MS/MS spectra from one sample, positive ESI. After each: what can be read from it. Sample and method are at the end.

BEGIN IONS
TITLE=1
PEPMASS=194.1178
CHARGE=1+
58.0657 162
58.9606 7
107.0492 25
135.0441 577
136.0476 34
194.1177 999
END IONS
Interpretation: [M]+ of C11H16NO2; best candidate, uncertain: (4-carboxyphenyl)methyl-trimethylazanium, C[N+](C)(C)Cc1ccc(C(=O)O)cc1. Observed at 3.2 min.
Ranked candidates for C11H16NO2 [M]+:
  (4-carboxyphenyl)methyl-trimethylazanium, C[N+](C)(C)Cc1ccc(C(=O)O)cc1 58%
  (3-carboxyphenyl)methyl-trimethylazanium, C[N+](C)(C)Cc1cccc(C(=O)O)c1 6%
  other 36%
Assigned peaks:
  m/z 194.1177 C11H16NO2+ precursor
  m/z 135.0441 C8H7O2+ loss of C3H9N
  m/z 107.0492 C7H7O+ loss of C4H9NO
  m/z 58.0657 C3H8N+

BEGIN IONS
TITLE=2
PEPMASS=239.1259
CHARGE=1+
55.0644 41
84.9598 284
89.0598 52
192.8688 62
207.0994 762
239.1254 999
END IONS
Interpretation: Best ion formula, uncertain: C11H20NaO4+. A better scan would help confirm this. Observed at 3.3 min.
Assigned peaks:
  m/z 239.1254 C11H20NaO4+ precursor
  m/z 207.0994 C10H16NaO3+ loss of CH4O
  m/z 89.0598 C4H9O2+

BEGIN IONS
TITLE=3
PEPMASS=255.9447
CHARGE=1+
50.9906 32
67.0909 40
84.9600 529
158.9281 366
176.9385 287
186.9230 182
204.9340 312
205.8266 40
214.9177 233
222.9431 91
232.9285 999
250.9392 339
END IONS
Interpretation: Likely inorganic or metal-containing ion. Observed at 3.3 min.

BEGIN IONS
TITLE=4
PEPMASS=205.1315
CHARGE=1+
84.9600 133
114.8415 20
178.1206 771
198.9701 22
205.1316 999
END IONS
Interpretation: Likely formula C10H18N2O ([M+Na]+, ion C10H18N2NaO+). A better scan would help confirm this. Observed at 3.4 min.
Assigned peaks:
  m/z 205.1316 C10H18N2NaO+ precursor
  m/z 178.1206 C9H17NNaO+ loss of HCN

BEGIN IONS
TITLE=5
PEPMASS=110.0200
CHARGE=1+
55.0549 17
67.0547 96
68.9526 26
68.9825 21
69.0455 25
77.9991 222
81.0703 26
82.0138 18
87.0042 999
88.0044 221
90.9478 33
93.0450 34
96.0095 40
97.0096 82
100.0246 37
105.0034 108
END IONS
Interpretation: Likely magnesium adduct ion: MgC2H4N3O+. Observed at 3.4 min.

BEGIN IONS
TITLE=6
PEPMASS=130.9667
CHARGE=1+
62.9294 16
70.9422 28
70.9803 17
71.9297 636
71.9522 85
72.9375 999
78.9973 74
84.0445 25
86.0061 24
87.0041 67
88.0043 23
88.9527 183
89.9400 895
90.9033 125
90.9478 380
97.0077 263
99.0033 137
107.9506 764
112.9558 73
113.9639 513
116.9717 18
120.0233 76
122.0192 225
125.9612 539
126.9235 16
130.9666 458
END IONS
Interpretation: Likely iron adduct ion: FeC2H5NO2+. Observed at 3.4 min.

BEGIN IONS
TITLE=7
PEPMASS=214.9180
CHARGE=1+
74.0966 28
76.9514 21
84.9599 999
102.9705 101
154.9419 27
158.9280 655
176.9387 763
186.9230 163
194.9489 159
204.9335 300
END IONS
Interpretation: Likely inorganic or metal-containing ion. Observed at 3.5 min.

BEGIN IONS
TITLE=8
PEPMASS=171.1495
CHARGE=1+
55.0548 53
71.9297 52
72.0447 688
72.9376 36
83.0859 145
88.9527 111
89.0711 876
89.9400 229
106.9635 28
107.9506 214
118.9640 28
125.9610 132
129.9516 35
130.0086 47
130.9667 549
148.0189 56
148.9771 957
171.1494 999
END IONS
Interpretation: Best ion formula, uncertain: C9H19N2O+. Observed at 3.5 min.

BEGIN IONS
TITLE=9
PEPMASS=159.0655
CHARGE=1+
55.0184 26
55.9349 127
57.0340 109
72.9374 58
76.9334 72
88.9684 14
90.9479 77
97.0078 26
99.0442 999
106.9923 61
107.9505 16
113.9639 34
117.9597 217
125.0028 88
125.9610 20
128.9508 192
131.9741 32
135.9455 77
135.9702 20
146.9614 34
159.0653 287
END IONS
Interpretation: Best ion formula, uncertain: C7H11O4+. Observed at 3.5 min.
Assigned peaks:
  m/z 159.0653 C7H11O4+ precursor
  m/z 99.0442 C5H7O2+ loss of C2H4O2
  m/z 57.0340 C3H5O+

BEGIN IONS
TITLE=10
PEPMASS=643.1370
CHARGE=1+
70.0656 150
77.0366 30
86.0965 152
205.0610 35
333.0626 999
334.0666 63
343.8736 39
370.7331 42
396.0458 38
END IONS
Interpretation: [2M+Na]+ of C12H14N4O4S, probably Sulfadimethoxine, COc1cc(NS(=O)(=O)c2ccc(N)cc2)nc(OC)n1. Class: Benzene and substituted derivatives. Another ion of the same compound would help confirm this. Observed at 3.6 min.
Assigned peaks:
  m/z 86.0965 C5H12N+
  m/z 70.0656 C4H8N+

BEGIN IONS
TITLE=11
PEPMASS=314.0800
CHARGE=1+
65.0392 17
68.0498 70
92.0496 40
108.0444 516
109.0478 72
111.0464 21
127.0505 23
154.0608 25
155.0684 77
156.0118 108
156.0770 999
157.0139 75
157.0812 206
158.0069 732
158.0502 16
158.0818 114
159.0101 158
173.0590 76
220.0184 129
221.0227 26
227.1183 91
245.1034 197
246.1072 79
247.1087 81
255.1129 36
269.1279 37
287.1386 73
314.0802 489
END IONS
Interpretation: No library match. No formula scored well. Fragments with one fitting formula: 158.0818 C7H12NO3+, 156.0770 C6H10N3O2+, 108.0444 C6H6NO+, 68.0498 C4H6N+. Observed at 3.6 min.

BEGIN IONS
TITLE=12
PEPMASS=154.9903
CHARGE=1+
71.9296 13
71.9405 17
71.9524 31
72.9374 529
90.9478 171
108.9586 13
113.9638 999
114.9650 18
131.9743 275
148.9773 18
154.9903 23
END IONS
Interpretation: Likely inorganic or metal-containing ion. Observed at 3.7 min.

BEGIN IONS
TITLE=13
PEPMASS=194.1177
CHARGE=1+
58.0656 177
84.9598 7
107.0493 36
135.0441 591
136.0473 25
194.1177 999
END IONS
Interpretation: [M]+ of C11H16NO2; best candidate, uncertain: (4-carboxyphenyl)methyl-trimethylazanium, C[N+](C)(C)Cc1ccc(C(=O)O)cc1. Observed at 3.7 min.
Ranked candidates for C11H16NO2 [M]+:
  (4-carboxyphenyl)methyl-trimethylazanium, C[N+](C)(C)Cc1ccc(C(=O)O)cc1 58%
  (3-carboxyphenyl)methyl-trimethylazanium, C[N+](C)(C)Cc1cccc(C(=O)O)c1 6%
  other 36%
Assigned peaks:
  m/z 194.1177 C11H16NO2+ precursor
  m/z 135.0441 C8H7O2+ loss of C3H9N
  m/z 107.0493 C7H7O+ loss of C4H9NO
  m/z 58.0656 C3H8N+

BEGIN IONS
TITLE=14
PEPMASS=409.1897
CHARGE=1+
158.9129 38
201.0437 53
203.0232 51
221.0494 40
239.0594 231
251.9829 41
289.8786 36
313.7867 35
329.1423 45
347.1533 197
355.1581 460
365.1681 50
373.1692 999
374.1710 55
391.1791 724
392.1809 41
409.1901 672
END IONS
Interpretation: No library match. Tentative formulas, best first: C18H35O6P2+ 0.35. Precursor loses H2O to 391.1791, 2 H2O to 373.1692, 3 H2O to 355.1581. Observed at 3.9 min.

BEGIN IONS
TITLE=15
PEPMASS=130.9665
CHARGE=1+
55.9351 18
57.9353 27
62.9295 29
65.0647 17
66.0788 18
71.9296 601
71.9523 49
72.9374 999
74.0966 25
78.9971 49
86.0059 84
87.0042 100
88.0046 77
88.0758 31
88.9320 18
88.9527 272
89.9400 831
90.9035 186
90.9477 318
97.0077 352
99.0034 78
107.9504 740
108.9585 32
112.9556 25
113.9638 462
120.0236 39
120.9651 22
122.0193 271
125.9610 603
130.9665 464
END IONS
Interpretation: Likely iron adduct ion: FeC2H5NO2+. Observed at 4.0 min.

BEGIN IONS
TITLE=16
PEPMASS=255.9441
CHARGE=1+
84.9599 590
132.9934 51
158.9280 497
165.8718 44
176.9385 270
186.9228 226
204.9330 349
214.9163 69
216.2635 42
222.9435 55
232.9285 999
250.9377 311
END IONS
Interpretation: Likely inorganic or metal-containing ion. Observed at 4.0 min.

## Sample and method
Organism: Mus musculus
MS platform: Q Exactive
Preparation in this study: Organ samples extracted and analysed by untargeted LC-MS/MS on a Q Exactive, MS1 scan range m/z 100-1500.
Sample metadata: material: lung; sex: female
Study: ABX 3D Mouse Plates 22-28
Accession: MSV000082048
